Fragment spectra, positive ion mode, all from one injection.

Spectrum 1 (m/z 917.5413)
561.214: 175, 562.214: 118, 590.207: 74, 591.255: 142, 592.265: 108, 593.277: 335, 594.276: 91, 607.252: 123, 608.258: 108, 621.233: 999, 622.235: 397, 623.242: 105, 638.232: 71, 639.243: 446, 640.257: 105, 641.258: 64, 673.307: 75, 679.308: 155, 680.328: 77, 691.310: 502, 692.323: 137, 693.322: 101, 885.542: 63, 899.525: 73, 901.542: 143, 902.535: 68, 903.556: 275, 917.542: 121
Ion C55H73N4O8+, likely [M+H]+ of C55H72N4O8; structure open. A better scan would help confirm this. (p = 0.73). It comes off at 610 s.
Assigned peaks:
  m/z 561.214 C33H29N4O5+
  m/z 591.255 C32H37N3O8+•
  m/z 592.265 C32H38N3O8+
  m/z 593.277 C35H37N4O5+
  m/z 607.252 C35H35N4O6+
  m/z 621.233 C35H33N4O7+
  m/z 639.243 C35H35N4O8+
  m/z 641.258 C35H37N4O8+
  m/z 691.310 C40H43N4O7+
  m/z 692.323 C42H46NO8+
  m/z 917.542 precursor

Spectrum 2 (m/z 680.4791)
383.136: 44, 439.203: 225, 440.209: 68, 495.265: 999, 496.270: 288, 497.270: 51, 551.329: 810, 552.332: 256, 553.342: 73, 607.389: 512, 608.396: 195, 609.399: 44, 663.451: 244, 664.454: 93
[M+NH4]+ of C42H63O4P, probably Tris(2,4-di-tert-butylphenyl)phosphate, CC(C)(C)c1ccc(OP(=O)(Oc2ccc(C(C)(C)C)cc2C(C)(C)C)Oc2ccc(C(C)(C)C)cc2C(C)(C)C)c(C(C)(C)C)c1. (p = 0.80). It comes off at 616 s.
Assigned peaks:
  m/z 439.203 C26H32O4P+
  m/z 495.265 C30H40O4P+
  m/z 551.329 C34H48O4P+
  m/z 553.342 C34H50O4P+
  m/z 607.389 C38H56O4P+
  m/z 608.396 C38H57O4P+•
  m/z 663.451 C42H64O4P+
Chance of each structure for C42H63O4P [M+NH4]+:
  Tris(2,4-di-tert-butylphenyl)phosphate, CC(C)(C)c1ccc(OP(=O)(Oc2ccc(C(C)(C)C)cc2C(C)(C)C)Oc2ccc(C(C)(C)C)cc2C(C)(C)C)c(C(C)(C)C)c1 (0.80)
  none of these (0.20)

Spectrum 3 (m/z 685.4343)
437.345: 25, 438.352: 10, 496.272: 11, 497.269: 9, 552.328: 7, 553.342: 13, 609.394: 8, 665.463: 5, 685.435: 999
Ion formula probably C42H63NaO4P+. Another ion of the same compound would help confirm this. It comes off at 618 s.

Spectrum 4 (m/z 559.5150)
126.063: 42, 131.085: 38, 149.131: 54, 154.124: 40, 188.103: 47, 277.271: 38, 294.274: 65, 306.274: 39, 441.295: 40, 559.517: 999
Ion formula C34H68N2NaO2+; adduct and structure open. Another ion of the same compound would help confirm this. It comes off at 623 s.

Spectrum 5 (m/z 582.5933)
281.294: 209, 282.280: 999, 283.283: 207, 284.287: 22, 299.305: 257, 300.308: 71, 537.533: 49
Ion C36H76N3O2+, likely [M+NH4]+ of C36H72N2O2; structure open. (p = 0.70). It comes off at 624 s.
Assigned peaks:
  m/z 281.294 C18H37N2+
  m/z 282.280 C18H36NO+
  m/z 299.305 C18H39N2O+
  m/z 537.533 C34H69N2O2+
Chance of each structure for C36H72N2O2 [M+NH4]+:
  N-[2-(hexadecanoylamino)ethyl]octadecanamide, CCCCCCCCCCCCCCCCCC(=O)NCCNC(=O)CCCCCCCCCCCCCCC (0.48)
  none of these (0.52)

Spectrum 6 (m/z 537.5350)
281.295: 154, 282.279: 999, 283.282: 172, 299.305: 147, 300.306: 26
Tentatively N-[2-(hexadecanoylamino)ethyl]hexadecanamide, CCCCCCCCCCCCCCCC(=O)NCCNC(=O)CCCCCCCCCCCCCCC or a related isomer (C34H68N2O2, [M+H]+). Class: Fatty Acyls. (p = 0.68). It comes off at 625 s.
Assigned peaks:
  m/z 281.295 C18H37N2+
  m/z 282.279 C18H36NO+
  m/z 299.305 C18H39N2O+
Chance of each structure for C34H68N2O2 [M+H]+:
  N-[2-(hexadecanoylamino)ethyl]hexadecanamide, CCCCCCCCCCCCCCCC(=O)NCCNC(=O)CCCCCCCCCCCCCCC (0.68)
  none of these (0.32)

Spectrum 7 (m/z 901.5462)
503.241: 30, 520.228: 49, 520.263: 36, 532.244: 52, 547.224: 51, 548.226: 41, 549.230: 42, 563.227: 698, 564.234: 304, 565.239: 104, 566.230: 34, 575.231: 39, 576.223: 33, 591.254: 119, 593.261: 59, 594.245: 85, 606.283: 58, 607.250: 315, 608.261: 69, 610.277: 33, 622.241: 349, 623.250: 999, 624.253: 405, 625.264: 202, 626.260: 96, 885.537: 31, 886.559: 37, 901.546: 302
Ion formula probably C55H73N4O7+. A better scan would help confirm this. (p = 0.71). It comes off at 627 s.
Assigned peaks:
  m/z 532.244 C30H34N3O6+
  m/z 547.224 C34H31N2O5+
  m/z 563.227 C33H31N4O5+
  m/z 564.234 C33H32N4O5+•
  m/z 593.261 C36H37N2O6+
  m/z 606.283 C38H40NO6+
  m/z 608.261 C37H38NO7+
  m/z 622.241 C35H34N4O7+•
  m/z 623.250 C35H35N4O7+
  m/z 625.264 C35H37N4O7+
  m/z 901.546 precursor

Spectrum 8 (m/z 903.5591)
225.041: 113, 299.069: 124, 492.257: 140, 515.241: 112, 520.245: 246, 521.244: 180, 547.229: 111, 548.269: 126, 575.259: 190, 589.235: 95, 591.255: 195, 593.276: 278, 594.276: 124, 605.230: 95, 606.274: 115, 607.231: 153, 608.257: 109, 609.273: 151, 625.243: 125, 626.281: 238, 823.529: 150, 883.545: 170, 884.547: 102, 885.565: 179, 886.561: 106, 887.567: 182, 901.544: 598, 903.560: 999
Ion C55H75N4O7+, likely [M+H]+ of C55H74N4O7; structure open. A better scan would help confirm this. (p = 0.77). It comes off at 634 s.
Assigned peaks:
  m/z 515.241 C32H35O6+
  m/z 521.244 C33H33N2O4+
  m/z 547.229 C30H33N3O7+•
  m/z 548.269 C35H36N2O4+•
  m/z 589.235 C36H33N2O6+
  m/z 593.276 C35H37N4O5+
  m/z 605.230 C36H33N2O7+
  m/z 606.274 C37H38N2O6+•
  m/z 607.231 C35H33N3O7+•
  m/z 609.273 C35H37N4O6+
  m/z 884.547 C55H72N4O6+•
  m/z 886.561 C55H74N4O6+•
  m/z 903.560 precursor

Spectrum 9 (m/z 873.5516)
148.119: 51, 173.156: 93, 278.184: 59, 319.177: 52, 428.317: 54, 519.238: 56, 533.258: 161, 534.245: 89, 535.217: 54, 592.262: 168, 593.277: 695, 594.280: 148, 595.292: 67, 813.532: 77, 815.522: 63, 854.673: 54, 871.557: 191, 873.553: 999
Reads as siloxane background ion. A better scan would help confirm this. (p = 0.93). It comes off at 640 s.

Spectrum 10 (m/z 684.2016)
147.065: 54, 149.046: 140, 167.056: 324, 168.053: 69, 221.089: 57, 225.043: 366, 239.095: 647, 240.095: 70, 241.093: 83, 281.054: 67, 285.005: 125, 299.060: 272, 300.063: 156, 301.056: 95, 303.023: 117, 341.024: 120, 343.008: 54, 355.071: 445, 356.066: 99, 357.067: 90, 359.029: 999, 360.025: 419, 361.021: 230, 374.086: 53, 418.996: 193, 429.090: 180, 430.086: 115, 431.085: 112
Reads as siloxane background ion. (p = 0.95). It comes off at 641 s.

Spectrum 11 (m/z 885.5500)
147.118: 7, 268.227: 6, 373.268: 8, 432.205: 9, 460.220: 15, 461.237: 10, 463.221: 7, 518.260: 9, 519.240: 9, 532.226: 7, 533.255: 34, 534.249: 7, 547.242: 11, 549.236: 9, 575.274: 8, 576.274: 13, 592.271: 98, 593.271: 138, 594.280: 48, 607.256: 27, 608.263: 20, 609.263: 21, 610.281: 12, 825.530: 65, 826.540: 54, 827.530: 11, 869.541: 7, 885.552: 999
Ion formula probably C55H73N4O6+. A better scan would help confirm this. It comes off at 646 s.

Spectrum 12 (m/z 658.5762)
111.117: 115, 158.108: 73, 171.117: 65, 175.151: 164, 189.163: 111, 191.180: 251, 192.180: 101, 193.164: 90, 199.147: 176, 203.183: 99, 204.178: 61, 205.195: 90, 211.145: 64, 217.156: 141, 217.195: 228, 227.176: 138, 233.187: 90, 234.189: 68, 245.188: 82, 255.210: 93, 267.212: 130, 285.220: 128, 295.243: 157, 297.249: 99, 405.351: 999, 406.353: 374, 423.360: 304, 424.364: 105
Ion formula probably C42H76NO4+. A better scan would help confirm this. Much of the strong signal is not assigned to this ion. It comes off at 649 s.

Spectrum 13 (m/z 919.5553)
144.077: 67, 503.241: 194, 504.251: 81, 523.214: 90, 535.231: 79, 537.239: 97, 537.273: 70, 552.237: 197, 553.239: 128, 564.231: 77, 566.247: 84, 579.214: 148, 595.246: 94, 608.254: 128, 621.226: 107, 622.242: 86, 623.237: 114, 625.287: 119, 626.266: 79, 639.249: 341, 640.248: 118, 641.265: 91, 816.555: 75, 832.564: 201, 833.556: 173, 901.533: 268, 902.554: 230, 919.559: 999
Ion C55H75N4O8+, likely [M+H]+ of C55H74N4O8; structure open. A better scan would help confirm this. (p = 0.73). It comes off at 659 s.
Assigned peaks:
  m/z 144.077 C5H10N3O2+
  m/z 523.214 C33H31O6+
  m/z 537.239 C33H33N2O5+
  m/z 552.237 C34H34NO6+
  m/z 553.239 C29H35N3O8+•
  m/z 564.231 C30H34N3O8+
  m/z 566.247 C30H36N3O8+
  m/z 579.214 C34H31N2O7+
  m/z 595.246 C35H35N2O7+
  m/z 608.254 C36H36N2O7+•
  m/z 621.226 C36H33N2O8+
  m/z 622.242 C37H36NO8+
  m/z 623.237 C36H35N2O8+
  m/z 625.287 C37H41N2O7+
  m/z 832.564 C53H74N3O5+
  m/z 833.556 C52H73N4O5+
  m/z 902.554 C55H74N4O7+•
  m/z 919.559 precursor
Chance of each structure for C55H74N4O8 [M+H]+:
  C=CC1=C(C)C2=NC1=CC1=NC(=C(CC)C1=CO)C=C1N=C(C(C(=O)O)=C1C)C(C(O)(O)C(C)=O)=C1NC(=C2)C(C)C1CCC(=O)OCC=C(C)CCCC(C)CCCC(C)CCCC(C)C (0.22)
  CCc1c(C=O)c2cc3[nH]c(cc4nc(c5c6nc(cc1[nH]2)C(C)=C6C(=O)C5C(=O)OC)C(CCC(=O)OCC=C(C)CCCC(C)CCCC(C)CCCC(C)C)C4C)c(C)c3C(O)CO (in silico) (0.03)
  none of these (0.75)

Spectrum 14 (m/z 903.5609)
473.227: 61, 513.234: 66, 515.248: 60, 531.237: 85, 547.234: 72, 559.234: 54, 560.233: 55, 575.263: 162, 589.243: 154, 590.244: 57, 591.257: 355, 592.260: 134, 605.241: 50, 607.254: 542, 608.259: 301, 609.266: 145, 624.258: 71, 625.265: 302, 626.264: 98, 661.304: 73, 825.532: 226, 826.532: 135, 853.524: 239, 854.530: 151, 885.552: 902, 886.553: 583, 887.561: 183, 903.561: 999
Ion C55H75N4O7+, likely [M+H]+ of C55H74N4O7; structure open. (p = 0.83). It comes off at 663 s.
Assigned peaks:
  m/z 513.234 C26H33N4O7+
  m/z 515.248 C26H35N4O7+
  m/z 547.234 C33H31N4O4+
  m/z 559.234 C34H31N4O4+
  m/z 575.263 C35H35N4O4+
  m/z 589.243 C35H33N4O5+
  m/z 591.257 C35H35N4O5+
  m/z 605.241 C35H33N4O6+
  m/z 607.254 C35H35N4O6+
  m/z 625.265 C35H37N4O7+
  m/z 661.304 C39H41N4O6+
  m/z 825.532 C53H69N4O4+
  m/z 826.532 C50H72N3O7+
  m/z 853.524 C54H69N4O5+
  m/z 854.530 C54H70N4O5+•
  m/z 885.552 C55H73N4O6+
  m/z 903.561 precursor
Chance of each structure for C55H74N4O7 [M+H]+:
  C=Cc1c(C)c2cc3nc(c4c5nc(cc6[nH]c(cc1[nH]2)c(C)c6CC)C(C)=C5C(=O)OC4(O)C(=O)OC)C(CCC(=O)OCC=C(C)CCCC(C)CCCC(C)CCCC(C)C)C3C (0.18)
  C=Cc1c(C)c2cc3nc(c4c5[nH]c(cc6nc(cc1[nH]2)C(CO)=C6CC)c(C)c5C(=O)C4(O)C(=O)OC)C(CCC(=O)OCC=C(C)CCCC(C)CCCC(C)CCCC(C)C)C3C (in silico) (0.03)
  none of these (0.79)

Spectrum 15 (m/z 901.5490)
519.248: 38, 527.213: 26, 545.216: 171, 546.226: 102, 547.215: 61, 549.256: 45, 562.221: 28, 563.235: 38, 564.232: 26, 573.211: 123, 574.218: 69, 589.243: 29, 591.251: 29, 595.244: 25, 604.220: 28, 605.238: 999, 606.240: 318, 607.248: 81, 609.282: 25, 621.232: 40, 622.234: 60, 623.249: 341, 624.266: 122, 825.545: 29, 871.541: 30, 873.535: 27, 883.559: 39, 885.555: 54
Ion C55H73N4O7+, likely [M+H]+ of C55H72N4O7; structure open. (p = 0.78). It comes off at 667 s.
Assigned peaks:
  m/z 573.211 C34H29N4O5+
  m/z 605.238 C35H33N4O6+
  m/z 623.249 C35H35N4O7+
Chance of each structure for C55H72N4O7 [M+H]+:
  C=Cc1c(C)c2cc3nc(c4c5[nH]c(cc6nc(cc1[nH]2)C(C=O)=C6CC)c(C)c5C(=O)C4(O)C(=O)OC)C(CCC(=O)OCC=C(C)CCCC(C)CCCC(C)CCCC(C)C)C3C (0.52)
  none of these (0.48)

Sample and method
Species: Atta texana
Mass spectrometer: maXis
Sample: setting: fungus garden layer D; material: fungus garden; method: C18 reversed phase LC, maXis Q-TOF, ESI positive; extract: dichloromethane-methanol (2:1)
Study: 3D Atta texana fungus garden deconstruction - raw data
